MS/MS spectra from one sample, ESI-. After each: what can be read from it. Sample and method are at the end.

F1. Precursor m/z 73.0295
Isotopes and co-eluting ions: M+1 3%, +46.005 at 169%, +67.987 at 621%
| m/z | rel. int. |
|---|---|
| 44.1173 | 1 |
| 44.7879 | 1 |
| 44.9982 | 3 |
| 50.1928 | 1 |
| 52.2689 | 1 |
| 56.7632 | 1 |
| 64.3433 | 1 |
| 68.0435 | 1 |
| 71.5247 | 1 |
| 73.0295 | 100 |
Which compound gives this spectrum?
The ion is C3H5O2-. Observed at 549 s. Collision energy 77.

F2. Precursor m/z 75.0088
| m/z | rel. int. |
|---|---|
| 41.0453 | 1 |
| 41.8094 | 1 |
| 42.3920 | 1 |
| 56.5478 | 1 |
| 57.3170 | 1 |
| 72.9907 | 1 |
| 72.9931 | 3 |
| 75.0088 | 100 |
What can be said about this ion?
Ion C2H3O3-, likely [M-H]- of C2H4O3; structure open. Observed at 550 s. Collision energy 77.

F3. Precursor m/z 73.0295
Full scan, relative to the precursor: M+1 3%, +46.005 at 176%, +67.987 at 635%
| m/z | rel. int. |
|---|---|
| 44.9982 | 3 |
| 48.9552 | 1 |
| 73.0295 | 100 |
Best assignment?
The ion is C3H5O2-. A better scan would help confirm this. Observed at 554 s. Collision energy 77.
Structure candidates for C3H6O2 [M-H]-, most likely first: propionate, CCC(=O)O: 9%; Hydroxyacetone, CC(=O)CO: 4%; Methyl acetate, COC(C)=O: 3%; something else: 84%
Fragment ions: 44.9982 CHO2- loss of C2H4; 73.0295 C3H5O2- precursor

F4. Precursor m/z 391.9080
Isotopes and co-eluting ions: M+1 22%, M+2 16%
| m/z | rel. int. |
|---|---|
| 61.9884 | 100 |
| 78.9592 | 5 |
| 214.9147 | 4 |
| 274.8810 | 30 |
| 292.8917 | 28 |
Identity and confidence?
Likely inorganic or metal-containing ion. Observed at 555 s. Collision energy 77.

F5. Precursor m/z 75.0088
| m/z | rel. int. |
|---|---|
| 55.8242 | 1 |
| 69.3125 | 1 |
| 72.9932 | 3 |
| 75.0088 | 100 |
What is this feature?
The ion is C2H3O3-. A better scan would help confirm this. Observed at 555 s. Collision energy 77.

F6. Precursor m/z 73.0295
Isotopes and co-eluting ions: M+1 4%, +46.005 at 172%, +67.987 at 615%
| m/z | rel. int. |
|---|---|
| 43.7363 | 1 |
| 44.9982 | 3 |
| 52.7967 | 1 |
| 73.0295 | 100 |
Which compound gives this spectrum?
The ion is C3H5O2-. A better scan would help confirm this. Observed at 559 s. Collision energy 77.
Structure candidates for C3H6O2 [M-H]-, most likely first: propionate, CCC(=O)O: 26%; something else: 74%
Fragment ions: 44.9982 CHO2- loss of C2H4; 73.0295 C3H5O2- precursor

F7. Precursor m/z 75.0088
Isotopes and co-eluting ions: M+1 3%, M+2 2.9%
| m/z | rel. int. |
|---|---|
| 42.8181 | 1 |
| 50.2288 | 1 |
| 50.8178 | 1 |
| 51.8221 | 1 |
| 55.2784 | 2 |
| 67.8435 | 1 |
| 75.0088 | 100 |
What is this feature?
The ion is C2H3O3-. A better scan would help confirm this. Observed at 560 s. Collision energy 77.

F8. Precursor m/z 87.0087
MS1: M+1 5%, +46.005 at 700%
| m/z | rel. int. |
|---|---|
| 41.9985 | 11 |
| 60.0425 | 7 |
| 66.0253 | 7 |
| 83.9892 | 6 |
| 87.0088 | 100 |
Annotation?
Best ion formula, uncertain: C3H3O3-. Observed at 563 s. Collision energy 77.

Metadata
Organism: Mus musculus
Instrument: Thermo orbitrap exploris 240
Preparation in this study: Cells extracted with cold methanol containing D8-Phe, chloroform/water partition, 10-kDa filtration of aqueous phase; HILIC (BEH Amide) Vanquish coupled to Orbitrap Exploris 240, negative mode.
Sample metadata: genotype: control (empty vector); material: differentiated brown adipocytes; time: 24 h; treatment: 13C-labelled BCAA (Leu, Ile, Val) tracer; chromatography: HILIC; ACQUITY UPLC BEH Amide (100 × 2.1mm, 1.7um)
Title: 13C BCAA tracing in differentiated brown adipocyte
